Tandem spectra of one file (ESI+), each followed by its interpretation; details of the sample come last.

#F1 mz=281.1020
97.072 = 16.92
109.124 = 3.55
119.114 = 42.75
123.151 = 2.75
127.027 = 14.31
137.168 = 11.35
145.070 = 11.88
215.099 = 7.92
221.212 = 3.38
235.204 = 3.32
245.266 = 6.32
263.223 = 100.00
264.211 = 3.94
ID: Composition C14H17O6+; not identified further. A better scan would help confirm this. Some main peaks are unassigned, so the spectrum may be mixed. RT = 7.7 min

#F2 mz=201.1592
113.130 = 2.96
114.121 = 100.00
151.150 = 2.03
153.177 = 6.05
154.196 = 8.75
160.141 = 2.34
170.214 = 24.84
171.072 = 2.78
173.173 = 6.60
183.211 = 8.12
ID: Tentative composition C10H21N2O2+. Some main peaks are unassigned, so the spectrum may be mixed. RT = 7.5 min

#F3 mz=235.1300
113.060 = 100.00 [C6H9O2+ (loss of C8H10O)]
119.049 = 23.70 [C8H7O+ (loss of C6H12O2)]
135.080 = 9.20 [C9H11O+ (loss of C5H8O2)]
149.060 = 9.42 [C9H9O2+ (loss of C5H10O)]
161.096 = 9.82 [C11H13O+ (loss of C3H6O2)]
175.112 = 21.55 [C12H15O+ (loss of C2H4O2)]
177.091 = 12.75 [C11H13O2+ (loss of C3H6O)]
177.127 = 11.15 [C12H17O+ (loss of C2H2O2)]
179.107 = 12.49 [C11H15O2+ (loss of C3H4O)]
188.115 = 7.80
189.127 = 19.25 [C13H17O+ (loss of CH2O2)]
193.159 = 8.21
202.122 = 88.10
203.126 = 21.24
216.110 = 33.80
217.086 = 7.31
217.123 = 35.27 [C14H17O2+ (loss of H2O)]
217.158 = 15.50
ID: Tentative composition C14H19O3+. RT = 7.0 min

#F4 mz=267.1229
91.039 = 4.38 [C3H7O3+ (loss of C11H12O2)]
93.070 = 5.94 [C7H9+ (loss of C7H10O5)]
109.101 = 4.46 [C8H13+ (loss of C6H6O5)]
111.044 = 7.81 [C6H7O2+ (loss of C8H12O3)]
113.060 = 9.53 [C6H9O2+ (loss of C8H10O3)]
119.049 = 100.00 [C8H7O+ (loss of C6H12O4)]
121.065 = 36.28 [C8H9O+ (loss of C6H10O4)]
121.101 = 8.53 [C9H13+ (loss of C5H6O5)]
123.080 = 8.61 [C8H11O+ (loss of C6H8O4)]
129.055 = 7.89 [C6H9O3+ (loss of C8H10O2)]
137.060 = 7.55 [C8H9O2+ (loss of C6H10O3)]
139.112 = 6.30 [C9H15O+ (loss of C5H4O4)]
140.143 = 8.16
155.067 = 7.45
169.086 = 16.37 [C9H13O3+ (loss of C5H6O2)]
193.086 = 8.06 [C11H13O3+ (loss of C3H6O2)]
249.184 = 9.82
267.121 = 6.23 [C14H19O5+ precursor]
ID: Tentative composition C14H19O5+. RT = 7.6 min

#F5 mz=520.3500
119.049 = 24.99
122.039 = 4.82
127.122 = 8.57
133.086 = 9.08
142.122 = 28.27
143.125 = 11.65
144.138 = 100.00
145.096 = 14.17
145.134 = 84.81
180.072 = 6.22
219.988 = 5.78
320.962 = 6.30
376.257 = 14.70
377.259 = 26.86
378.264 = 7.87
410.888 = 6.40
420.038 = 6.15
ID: By mass alone: 145.134 C7H17N2O+, 145.096 C6H13N2O2+, 127.122 C7H15N2+. RT = 8.6 min

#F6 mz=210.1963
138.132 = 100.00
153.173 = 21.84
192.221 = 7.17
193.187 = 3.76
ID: Composition C12H24N3+; not identified further. A better scan would help confirm this. Some main peaks are unassigned, so the spectrum may be mixed. RT = 7.7 min

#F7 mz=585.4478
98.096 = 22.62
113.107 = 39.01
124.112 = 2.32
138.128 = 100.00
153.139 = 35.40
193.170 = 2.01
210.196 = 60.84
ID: By mass alone: 153.139 C9H17N2+, 138.128 C9H16N+, 113.107 C6H13N2+, 98.096 C6H12N+. RT = 8.8 min

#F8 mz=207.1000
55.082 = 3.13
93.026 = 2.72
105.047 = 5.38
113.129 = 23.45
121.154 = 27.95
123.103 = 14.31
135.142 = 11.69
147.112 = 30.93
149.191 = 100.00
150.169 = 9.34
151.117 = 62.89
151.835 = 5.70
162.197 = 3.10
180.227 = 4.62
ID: Tentative composition C12H15O3+. A better scan would help confirm this. Some main peaks are unassigned, so the spectrum may be mixed. RT = 7.1 min

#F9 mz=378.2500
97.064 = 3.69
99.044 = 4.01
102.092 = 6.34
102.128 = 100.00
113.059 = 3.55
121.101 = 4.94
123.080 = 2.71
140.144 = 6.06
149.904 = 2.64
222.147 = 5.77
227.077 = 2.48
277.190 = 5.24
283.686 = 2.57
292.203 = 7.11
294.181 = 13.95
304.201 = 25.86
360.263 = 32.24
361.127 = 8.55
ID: By mass alone: 140.144 C9H18N+, 102.128 C6H16N+, 102.092 C5H12NO+. RT = 7.0 min

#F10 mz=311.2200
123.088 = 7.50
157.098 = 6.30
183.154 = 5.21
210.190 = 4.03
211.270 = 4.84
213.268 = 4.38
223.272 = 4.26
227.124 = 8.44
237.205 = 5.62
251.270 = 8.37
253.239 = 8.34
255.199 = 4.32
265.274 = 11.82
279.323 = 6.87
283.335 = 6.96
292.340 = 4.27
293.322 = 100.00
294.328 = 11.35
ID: Composition C18H31O4+; not identified further. A better scan would help confirm this. Some main peaks are unassigned, so the spectrum may be mixed. RT = 7.5 min

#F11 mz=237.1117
116.968 = 9.31
119.049 = 5.38 [C8H7O+ (loss of C5H10O3)]
137.060 = 7.95 [C8H9O2+ (loss of C5H8O2)]
149.060 = 4.21 [C9H9O2+ (loss of C4H8O2)]
163.039 = 2.21
165.055 = 5.75 [C9H9O3+ (loss of C4H8O)]
167.070 = 3.49
181.049 = 22.85 [C9H9O4+ (loss of C4H8)]
191.071 = 5.76 [C11H11O3+ (loss of C2H6O)]
193.086 = 22.46 [C11H13O3+ (loss of C2H4O)]
195.036 = 10.73
209.081 = 100.00 [C11H13O4+ (loss of C2H4)]
219.080 = 3.11
219.101 = 4.75 [C13H15O3+ (loss of H2O)]
219.138 = 2.87
219.174 = 2.71
237.112 = 45.43 [C13H17O4+ precursor]
ID: Likely formula C13H16O4 ([M+H]+, ion C13H17O4+). RT = 8.1 min

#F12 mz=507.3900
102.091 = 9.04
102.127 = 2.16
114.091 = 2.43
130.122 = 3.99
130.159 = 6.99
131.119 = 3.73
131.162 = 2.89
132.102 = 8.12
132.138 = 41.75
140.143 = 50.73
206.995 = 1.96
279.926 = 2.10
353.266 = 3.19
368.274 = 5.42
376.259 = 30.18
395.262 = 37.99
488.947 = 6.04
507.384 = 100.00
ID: By mass alone: 140.143 C9H18N+, 132.138 C7H18NO+, 130.159 C8H20N+. RT = 8.4 min

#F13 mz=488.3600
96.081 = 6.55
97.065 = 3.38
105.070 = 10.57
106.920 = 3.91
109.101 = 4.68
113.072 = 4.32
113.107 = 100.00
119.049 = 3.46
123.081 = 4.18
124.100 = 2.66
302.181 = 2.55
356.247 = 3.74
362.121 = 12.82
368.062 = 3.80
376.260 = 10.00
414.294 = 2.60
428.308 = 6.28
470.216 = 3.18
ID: By mass alone: 113.107 C6H13N2+, 105.070 C8H9+, 96.081 C6H10N+. RT = 8.7 min

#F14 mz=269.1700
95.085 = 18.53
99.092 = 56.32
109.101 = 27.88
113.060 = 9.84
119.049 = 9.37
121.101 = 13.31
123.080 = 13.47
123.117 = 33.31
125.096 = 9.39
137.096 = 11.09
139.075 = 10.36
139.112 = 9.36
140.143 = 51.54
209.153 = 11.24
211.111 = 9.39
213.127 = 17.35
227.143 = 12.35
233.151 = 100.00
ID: By mass alone: 140.143 C9H18N+, 123.117 C9H15+, 109.101 C8H13+, 99.092 C5H11N2+, 95.085 C7H11+. Formula candidates: C11H21N6O2+ (score 0.24, explains 84%). RT = 7.2 min

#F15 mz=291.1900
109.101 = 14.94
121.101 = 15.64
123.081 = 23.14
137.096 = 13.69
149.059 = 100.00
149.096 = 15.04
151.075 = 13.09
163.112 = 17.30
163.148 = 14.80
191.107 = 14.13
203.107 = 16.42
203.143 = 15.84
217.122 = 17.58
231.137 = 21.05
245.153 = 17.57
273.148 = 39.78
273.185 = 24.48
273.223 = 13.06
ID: By mass alone: 163.148 C12H19+, 121.101 C9H13+, 109.101 C8H13+. RT = 8.1 min

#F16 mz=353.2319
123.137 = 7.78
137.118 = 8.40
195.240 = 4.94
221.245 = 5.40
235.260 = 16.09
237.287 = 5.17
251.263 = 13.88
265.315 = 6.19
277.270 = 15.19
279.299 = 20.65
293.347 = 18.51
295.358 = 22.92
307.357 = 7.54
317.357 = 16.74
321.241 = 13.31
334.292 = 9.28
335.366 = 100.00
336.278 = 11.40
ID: Tentative composition C20H33O5+. A better scan would help confirm this. Some main peaks are unassigned, so the spectrum may be mixed. RT = 7.5 min

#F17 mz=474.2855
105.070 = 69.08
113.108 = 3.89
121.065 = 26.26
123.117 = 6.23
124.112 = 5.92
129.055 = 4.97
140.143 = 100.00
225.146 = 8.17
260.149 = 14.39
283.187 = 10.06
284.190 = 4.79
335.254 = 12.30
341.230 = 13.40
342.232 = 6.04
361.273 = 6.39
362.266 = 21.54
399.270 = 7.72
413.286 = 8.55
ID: By mass alone: 140.143 C9H18N+, 124.112 C8H14N+, 123.117 C9H15+, 105.070 C8H9+. RT = 7.1 min

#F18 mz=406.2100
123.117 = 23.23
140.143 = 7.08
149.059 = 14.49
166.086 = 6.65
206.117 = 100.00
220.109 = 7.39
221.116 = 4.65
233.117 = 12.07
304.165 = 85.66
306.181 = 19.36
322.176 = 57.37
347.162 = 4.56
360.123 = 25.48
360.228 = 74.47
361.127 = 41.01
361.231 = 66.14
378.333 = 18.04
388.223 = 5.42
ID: By mass alone: 140.143 C9H18N+, 123.117 C9H15+. RT = 7.1 min

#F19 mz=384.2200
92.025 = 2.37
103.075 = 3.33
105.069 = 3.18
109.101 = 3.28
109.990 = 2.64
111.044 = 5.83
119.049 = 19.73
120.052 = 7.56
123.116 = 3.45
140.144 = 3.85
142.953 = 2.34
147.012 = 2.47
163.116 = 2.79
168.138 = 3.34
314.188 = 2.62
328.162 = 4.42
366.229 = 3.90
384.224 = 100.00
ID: By mass alone: 140.144 C9H18N+, 123.116 C9H15+, 111.044 C6H7O2+, 109.101 C8H13+. RT = 7.3 min

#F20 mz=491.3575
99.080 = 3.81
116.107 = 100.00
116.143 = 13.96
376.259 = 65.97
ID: By mass alone: 116.143 C7H18N+. Formula candidates: C27H47N4O4+ (score 0.12, explains 100%). RT = 8.2 min

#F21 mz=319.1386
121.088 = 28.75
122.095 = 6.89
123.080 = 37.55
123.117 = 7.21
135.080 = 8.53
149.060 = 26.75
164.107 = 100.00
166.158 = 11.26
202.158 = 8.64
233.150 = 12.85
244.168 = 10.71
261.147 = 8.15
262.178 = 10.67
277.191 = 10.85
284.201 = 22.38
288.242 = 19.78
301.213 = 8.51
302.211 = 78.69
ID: Tentative composition C14H23O8+. Another ion of the same compound would help confirm this. RT = 7.4 min

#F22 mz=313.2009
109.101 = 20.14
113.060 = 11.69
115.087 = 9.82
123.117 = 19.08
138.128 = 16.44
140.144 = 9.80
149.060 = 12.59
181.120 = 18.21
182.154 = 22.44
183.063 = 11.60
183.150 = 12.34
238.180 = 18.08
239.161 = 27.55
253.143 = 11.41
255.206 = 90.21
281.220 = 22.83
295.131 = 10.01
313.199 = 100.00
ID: Tentative composition C17H29O5+. A better scan would help confirm this. RT = 7.2 min

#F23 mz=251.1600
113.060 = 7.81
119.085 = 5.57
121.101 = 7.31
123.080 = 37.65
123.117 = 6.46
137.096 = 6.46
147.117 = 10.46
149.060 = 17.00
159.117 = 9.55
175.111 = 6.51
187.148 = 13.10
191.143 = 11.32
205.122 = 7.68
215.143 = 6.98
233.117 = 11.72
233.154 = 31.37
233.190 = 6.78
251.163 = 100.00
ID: By mass alone: 123.117 C9H15+. RT = 7.2 min

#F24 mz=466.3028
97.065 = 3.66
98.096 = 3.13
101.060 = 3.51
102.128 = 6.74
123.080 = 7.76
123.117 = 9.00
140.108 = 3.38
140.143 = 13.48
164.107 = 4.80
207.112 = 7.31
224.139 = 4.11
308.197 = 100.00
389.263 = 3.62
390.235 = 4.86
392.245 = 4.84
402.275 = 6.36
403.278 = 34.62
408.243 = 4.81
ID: By mass alone: 140.143 C9H18N+, 123.117 C9H15+, 102.128 C6H16N+. RT = 7.7 min

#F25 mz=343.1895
98.984 = 27.35 [H4O4P+]
105.033 = 48.91 [C7H5O+]
109.101 = 16.95 [C8H13+]
140.143 = 100.00
143.010 = 50.05 [C2H8O5P+]
149.060 = 53.63 [C9H9O2+ (loss of C5H23O5P)]
165.054 = 16.02 [C9H9O3+ (loss of C5H23O4P)]
195.138 = 87.57 [C12H19O2+ (loss of C2H13O5P)]
205.086 = 20.88
213.160 = 12.55
221.080 = 40.30
224.084 = 19.10
243.099 = 32.64 [C8H20O6P+ (loss of C6H12O)]
273.122 = 22.15
281.174 = 25.94
325.143 = 23.05
325.228 = 50.29
326.228 = 12.35
ID: Tentative composition C14H32O7P+. A better scan would help confirm this. RT = 7.2 min

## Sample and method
Source: Homo sapiens
MS platform: LTQ Orbitrap Velos
Time: 48 h
Material: primary human airway epithelial cells
Method: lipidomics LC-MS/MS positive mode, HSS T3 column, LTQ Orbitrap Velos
Treatment: mock infection
Project: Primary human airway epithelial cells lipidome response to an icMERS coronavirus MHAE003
